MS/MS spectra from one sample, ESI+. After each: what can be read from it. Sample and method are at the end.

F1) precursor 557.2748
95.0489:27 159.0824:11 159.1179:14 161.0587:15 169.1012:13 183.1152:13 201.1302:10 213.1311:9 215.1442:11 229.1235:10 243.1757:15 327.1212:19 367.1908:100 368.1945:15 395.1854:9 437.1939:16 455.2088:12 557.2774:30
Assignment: Low-mass fragments fit 169.1012 C13H13+, 95.0489 C6H7O+. tR 6.0 min.

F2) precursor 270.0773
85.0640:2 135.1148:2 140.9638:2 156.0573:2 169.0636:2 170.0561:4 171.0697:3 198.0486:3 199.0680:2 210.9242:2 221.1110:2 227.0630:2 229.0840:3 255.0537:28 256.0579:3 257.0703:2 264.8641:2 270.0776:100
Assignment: Ion formula probably C15H12NO4+. This scan alone may not settle the call. Estimated probability 0.74. tR 6.2 min.
Peak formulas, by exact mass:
- 255.0537: C14H9NO4+•
- 270.0776: C15H12NO4+ (precursor)

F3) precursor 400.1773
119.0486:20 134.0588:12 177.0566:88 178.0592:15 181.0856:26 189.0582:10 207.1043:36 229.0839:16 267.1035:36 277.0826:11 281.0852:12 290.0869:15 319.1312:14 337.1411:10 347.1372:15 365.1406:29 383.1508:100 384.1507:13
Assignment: Ion formula probably C22H26NO6+. This ion alone may not settle the call. Estimated probability 0.85. tR 5.7 min.
Peak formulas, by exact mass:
- 119.0486: C8H7O+
- 177.0566: C13H7N+•
- 181.0856: C10H13O3+
- 207.1043: C15H13N+•
- 347.1372: C18H21NO6+•
- 383.1508: C22H23O6+ loss of NH3

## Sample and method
Organism: Citrus sinensis
Instrument: maXis 4G
Study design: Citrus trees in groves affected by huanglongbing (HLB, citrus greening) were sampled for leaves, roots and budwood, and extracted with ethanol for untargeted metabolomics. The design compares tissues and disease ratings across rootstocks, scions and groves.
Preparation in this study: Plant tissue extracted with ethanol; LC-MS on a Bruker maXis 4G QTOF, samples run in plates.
Genotype: rootstock: Sour Orange
Strain: Parson Brown
Material: Roots
Health: Sick
Hlb disease rating: 4
Dataset: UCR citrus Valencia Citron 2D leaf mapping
